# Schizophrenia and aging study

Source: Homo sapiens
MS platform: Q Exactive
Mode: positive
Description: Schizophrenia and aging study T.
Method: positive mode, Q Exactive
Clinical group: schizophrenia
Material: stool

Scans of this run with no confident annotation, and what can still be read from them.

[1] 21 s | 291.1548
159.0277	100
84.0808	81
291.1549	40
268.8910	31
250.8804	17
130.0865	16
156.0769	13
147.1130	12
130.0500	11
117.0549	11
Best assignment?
Likely formula C12H22N2O6 ([M+H]+, ion C12H23N2O6+). Likely class: Carboxylic acids and derivatives.
Structure candidates for C12H22N2O6 [M+H]+, most likely first: 17% CC(O)(CC(=O)O)CC(=O)NC(CCCCN)C(=O)O; 6% CC(O)(CC(=O)O)CC(=O)NCCCCC(N)C(=O)O (in silico); 77% not listed
Peak formulas, by exact mass: 84.0808 C5H10N+; 117.0549 C5H9O3+ (loss of C7H14N2O3); 130.0500 C5H8NO3+ (loss of C7H15NO3); 130.0865 C6H12NO2+ (loss of C6H11NO4); 147.1130 C6H15N2O2+ (loss of C6H8O4); 291.1549 C12H23N2O6+ precursor

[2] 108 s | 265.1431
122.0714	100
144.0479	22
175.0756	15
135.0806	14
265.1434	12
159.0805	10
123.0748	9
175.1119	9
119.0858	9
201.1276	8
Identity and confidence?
The ion is C15H21O4+.

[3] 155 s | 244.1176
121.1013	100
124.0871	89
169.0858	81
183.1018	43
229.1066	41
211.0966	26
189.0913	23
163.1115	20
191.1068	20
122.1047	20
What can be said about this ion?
Ion formula probably C11H18NO5+.

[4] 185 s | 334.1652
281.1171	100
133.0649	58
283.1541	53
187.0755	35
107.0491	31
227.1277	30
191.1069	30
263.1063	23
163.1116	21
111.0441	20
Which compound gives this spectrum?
Ion formula probably C18H24NO5+.
Peak formulas, by exact mass: 107.0491 C7H7O+; 111.0441 C6H7O2+; 133.0649 C9H9O+; 163.1116 C11H15O+ (loss of C7H9NO4); 187.0755 C12H11O2+ (loss of C6H13NO3); 191.1069 C12H15O2+ (loss of C6H9NO3); 227.1277 C12H19O4+ (loss of C6H5NO); 263.1063 C18H15O2+ (loss of H9NO3); 281.1171 C18H17O3+ (loss of 2 H2O + NH3)

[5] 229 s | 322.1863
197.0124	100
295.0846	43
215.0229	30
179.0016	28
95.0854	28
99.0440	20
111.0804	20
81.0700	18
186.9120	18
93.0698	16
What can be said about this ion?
Ion formula probably C14H28NO7+. The call may need more than this one scan. Much of the strong signal is not assigned to this ion.

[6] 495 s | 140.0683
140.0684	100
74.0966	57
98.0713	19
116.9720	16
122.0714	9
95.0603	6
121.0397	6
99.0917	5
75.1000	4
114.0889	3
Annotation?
Low-mass fragments fit 98.0713 C4H8N3+, 95.0603 C5H7N2+. No confident formula. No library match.
